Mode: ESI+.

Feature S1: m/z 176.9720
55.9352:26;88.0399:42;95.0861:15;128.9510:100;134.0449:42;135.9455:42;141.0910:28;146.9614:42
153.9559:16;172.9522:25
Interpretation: Likely inorganic or metal-containing ion. Retention time: 1.5 min.

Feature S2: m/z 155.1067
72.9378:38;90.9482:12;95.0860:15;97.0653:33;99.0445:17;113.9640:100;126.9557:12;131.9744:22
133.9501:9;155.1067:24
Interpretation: C9H15O2+; most likely C9H14O2 as [M+H]+. No structure assigned. Much of the strong signal is not assigned to this ion. Retention time: 1.5 min.

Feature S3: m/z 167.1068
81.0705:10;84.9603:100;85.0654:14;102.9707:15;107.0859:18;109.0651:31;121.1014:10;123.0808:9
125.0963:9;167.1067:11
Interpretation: C10H15O2+; most likely C10H14O2 as [M+H]+. No structure assigned. Much of the strong signal is not assigned to this ion. Retention time: 1.5 min.

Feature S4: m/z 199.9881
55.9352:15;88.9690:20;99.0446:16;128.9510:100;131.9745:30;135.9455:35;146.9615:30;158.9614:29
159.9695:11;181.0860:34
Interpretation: Likely inorganic or metal-containing ion. Retention time: 1.6 min.

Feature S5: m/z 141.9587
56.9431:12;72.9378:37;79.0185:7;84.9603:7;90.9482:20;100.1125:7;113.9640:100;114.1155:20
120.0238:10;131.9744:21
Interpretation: Likely inorganic or metal-containing ion. Retention time: 1.6 min.

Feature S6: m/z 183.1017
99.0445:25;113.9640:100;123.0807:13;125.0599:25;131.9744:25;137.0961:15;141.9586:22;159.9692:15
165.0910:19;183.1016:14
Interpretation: C10H15O3+; most likely C10H14O3 as [M+H]+. No structure assigned. Much of the strong signal is not assigned to this ion. Retention time: 1.6 min.

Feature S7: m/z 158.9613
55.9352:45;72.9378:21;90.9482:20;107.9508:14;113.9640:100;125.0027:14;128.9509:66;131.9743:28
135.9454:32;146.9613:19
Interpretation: Likely inorganic or metal-containing ion. Retention time: 1.6 min.

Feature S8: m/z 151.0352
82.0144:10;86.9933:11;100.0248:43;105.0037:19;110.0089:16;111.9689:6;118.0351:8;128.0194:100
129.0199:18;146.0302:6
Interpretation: Likely magnesium adduct ion: MgC5H7N2O2+. Retention time: 1.7 min.

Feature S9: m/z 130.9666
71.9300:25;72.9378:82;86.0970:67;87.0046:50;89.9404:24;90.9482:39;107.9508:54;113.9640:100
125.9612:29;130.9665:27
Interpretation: Likely iron adduct ion: FeC2H5NO2+. Retention time: 1.7 min.

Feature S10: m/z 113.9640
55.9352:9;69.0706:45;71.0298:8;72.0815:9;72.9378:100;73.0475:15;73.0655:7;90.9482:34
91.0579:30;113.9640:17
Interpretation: Likely iron adduct ion: FeC2H4NO+. Retention time: 1.7 min.

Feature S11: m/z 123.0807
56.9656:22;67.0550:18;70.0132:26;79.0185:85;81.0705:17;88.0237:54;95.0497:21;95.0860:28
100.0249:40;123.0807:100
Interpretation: C8H11O+; most likely C8H10O as [M+H]+. No structure assigned. Retention time: 1.7 min.

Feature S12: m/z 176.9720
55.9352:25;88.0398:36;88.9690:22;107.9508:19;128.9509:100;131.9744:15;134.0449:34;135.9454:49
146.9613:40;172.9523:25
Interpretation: Likely inorganic or metal-containing ion. Retention time: 1.7 min.

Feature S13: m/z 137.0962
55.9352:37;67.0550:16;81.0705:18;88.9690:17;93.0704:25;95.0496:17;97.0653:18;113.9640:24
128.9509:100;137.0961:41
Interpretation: C9H13O+; most likely C9H12O as [M+H]+. No structure assigned. Retention time: 1.8 min.

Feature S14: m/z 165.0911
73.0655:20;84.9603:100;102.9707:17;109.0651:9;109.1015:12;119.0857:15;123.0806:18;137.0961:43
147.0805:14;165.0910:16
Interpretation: The ion is C10H13O2+. Retention time: 1.8 min.
Peak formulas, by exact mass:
  73.0655 C4H9O+ (C6H4O lost)
  109.0651 C7H9O+ (C3H4O lost)
  109.1015 C8H13+ (C2O2 lost)
  119.0857 C9H11+ (CH2O2 lost)
  123.0806 C8H11O+ (C2H2O lost)
  137.0961 C9H13O+ (CO lost)
  147.0805 C10H11O+ (H2O lost)
  165.0910 C10H13O2+ precursor

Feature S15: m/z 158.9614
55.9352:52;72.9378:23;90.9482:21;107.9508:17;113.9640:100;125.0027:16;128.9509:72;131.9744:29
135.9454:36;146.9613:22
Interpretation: Likely inorganic or metal-containing ion. Retention time: 1.8 min.

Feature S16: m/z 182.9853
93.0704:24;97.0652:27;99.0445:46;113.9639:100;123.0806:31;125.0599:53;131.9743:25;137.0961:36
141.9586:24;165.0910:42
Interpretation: Likely iron adduct ion: FeC5H7N2O2+. Retention time: 1.8 min.

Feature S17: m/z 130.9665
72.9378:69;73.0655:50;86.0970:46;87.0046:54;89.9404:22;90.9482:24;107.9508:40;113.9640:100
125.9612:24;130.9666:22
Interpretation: Likely iron adduct ion: FeC2H5NO2+. Retention time: 1.8 min.

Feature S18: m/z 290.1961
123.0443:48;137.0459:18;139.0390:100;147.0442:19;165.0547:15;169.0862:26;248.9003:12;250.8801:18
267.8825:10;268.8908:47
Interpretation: Tentative composition C14H28NO5+. The call may need more than this one scan. Retention time: 1.9 min.
Peak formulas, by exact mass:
  123.0443 C7H7O2+ (C7H21NO3 lost)
  139.0390 C7H7O3+ (C7H21NO2 lost)
  147.0442 C9H7O2+ (C5H21NO3 lost)

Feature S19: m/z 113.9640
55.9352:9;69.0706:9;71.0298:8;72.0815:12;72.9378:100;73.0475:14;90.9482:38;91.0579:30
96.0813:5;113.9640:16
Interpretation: Likely iron adduct ion: FeC2H4NO+. Retention time: 1.9 min.

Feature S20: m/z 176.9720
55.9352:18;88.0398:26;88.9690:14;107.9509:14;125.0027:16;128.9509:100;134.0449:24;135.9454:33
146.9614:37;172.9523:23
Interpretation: Likely inorganic or metal-containing ion. Retention time: 1.9 min.

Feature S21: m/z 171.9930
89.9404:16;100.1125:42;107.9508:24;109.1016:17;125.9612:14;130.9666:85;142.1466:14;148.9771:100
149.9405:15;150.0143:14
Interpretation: Likely inorganic or metal-containing ion. Retention time: 1.9 min.

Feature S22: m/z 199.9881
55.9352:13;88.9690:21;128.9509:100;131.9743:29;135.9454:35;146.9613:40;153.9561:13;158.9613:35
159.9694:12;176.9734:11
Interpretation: Likely inorganic or metal-containing ion. Retention time: 1.9 min.

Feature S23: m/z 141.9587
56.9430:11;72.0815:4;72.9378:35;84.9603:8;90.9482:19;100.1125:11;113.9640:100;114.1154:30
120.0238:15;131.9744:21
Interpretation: Likely inorganic or metal-containing ion. Retention time: 1.9 min.

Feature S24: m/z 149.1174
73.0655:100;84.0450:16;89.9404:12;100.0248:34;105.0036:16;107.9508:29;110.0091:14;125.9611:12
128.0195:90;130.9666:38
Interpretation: C7H17O3+; most likely C7H16O3 as [M+H]+. No structure assigned. Much of the strong signal is not assigned to this ion. Retention time: 2.0 min.

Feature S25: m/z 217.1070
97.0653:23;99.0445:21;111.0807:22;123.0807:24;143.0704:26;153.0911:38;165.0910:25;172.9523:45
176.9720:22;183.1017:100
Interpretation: C10H17O5+; most likely C10H16O5 as [M+H]+. No structure assigned. Retention time: 2.0 min.
Peak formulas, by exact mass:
  97.0653 C6H9O+ (C4H8O4 lost)
  99.0445 C5H7O2+ (C5H10O3 lost)
  111.0807 C7H11O+ (C3H6O4 lost)
  123.0807 C8H11O+ (C2H6O4 lost)
  143.0704 C7H11O3+ (C3H6O2 lost)
  153.0911 C9H13O2+ (CH2O2 + H2O lost)

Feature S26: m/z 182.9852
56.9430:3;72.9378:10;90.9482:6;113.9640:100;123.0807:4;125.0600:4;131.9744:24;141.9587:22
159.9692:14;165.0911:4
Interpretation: Likely inorganic or metal-containing ion. Retention time: 2.0 min.

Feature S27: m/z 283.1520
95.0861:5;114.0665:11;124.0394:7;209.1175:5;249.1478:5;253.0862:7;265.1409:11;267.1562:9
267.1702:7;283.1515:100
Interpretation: Small ions: 114.0665 C4H8N3O+, 95.0861 C7H11+. Retention time: 2.0 min.

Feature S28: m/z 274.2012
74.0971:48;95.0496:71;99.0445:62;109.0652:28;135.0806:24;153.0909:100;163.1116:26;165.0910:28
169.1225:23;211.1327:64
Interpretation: Tentative composition C14H28NO4+. This scan alone may not settle the call. Retention time: 2.1 min.
Peak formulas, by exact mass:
  95.0496 C6H7O+ (C8H21NO3 lost)
  99.0445 C5H7O2+ (C9H21NO2 lost)
  109.0652 C7H9O+ (C7H19NO3 lost)
  135.0806 C9H11O+ (C5H17NO3 lost)
  163.1116 C11H15O+ (C3H13NO3 lost)
  169.1225 C10H17O2+ (C4H11NO2 lost)
  211.1327 C12H19O3+ (C2H9NO lost)

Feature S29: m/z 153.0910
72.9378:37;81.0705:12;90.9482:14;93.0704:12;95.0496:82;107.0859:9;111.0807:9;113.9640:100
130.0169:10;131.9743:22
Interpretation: C9H13O2+; most likely C9H12O2 as [M+H]+. No structure assigned. Much of the strong signal is not assigned to this ion. Retention time: 2.1 min.

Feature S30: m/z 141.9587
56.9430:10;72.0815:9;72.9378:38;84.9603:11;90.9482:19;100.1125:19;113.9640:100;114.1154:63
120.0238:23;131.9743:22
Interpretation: Likely inorganic or metal-containing ion. Retention time: 2.1 min.

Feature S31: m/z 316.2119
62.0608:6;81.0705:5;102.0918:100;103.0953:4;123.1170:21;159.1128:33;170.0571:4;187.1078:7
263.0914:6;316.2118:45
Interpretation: Tentative composition C16H30NO5+. This scan alone may not settle the call. Retention time: 2.1 min.
Peak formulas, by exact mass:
  62.0608 C2H8NO+
  81.0705 C6H9+
  102.0918 C5H12NO+
  123.1170 C9H15+ (C7H15NO5 lost)
  316.2118 C16H30NO5+ precursor

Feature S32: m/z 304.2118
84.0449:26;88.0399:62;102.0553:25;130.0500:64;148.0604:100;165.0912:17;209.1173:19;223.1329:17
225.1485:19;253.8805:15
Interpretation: Tentative composition C15H30NO5+. Retention time: 2.1 min.
Peak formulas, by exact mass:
  84.0449 C4H6NO+
  88.0399 C3H6NO2+
  102.0553 C4H8NO2+
  130.0500 C5H8NO3+ (C10H22O2 lost)
  148.0604 C5H10NO4+ (C10H20O lost)
  165.0912 C10H13O2+ (C5H17NO3 lost)
  209.1173 C12H17O3+ (C3H13NO2 lost)
  223.1329 C13H19O3+ (C2H11NO2 lost)
  225.1485 C13H21O3+ (C2H9NO2 lost)

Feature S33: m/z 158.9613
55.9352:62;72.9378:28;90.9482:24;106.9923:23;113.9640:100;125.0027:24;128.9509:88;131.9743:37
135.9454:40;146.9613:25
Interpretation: Likely inorganic or metal-containing ion. Retention time: 2.2 min.

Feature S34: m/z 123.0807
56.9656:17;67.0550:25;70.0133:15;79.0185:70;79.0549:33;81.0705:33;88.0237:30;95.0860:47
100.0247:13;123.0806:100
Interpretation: C8H11O+; most likely C8H10O as [M+H]+. No structure assigned. Retention time: 2.2 min.
Peak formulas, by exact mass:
  67.0550 C5H7+ (C3H4O lost)
  79.0185 C5H3O+ (C3H8 lost)
  79.0549 C6H7+ (C2H4O lost)
  81.0705 C6H9+ (C2H2O lost)
  95.0860 C7H11+ (CO lost)
  123.0806 C8H11O+ precursor

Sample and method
Organism: Homo sapiens
Mass spectrometer: Q Exactive
Study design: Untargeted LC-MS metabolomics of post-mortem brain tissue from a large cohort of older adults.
Material: brain tissue
Project: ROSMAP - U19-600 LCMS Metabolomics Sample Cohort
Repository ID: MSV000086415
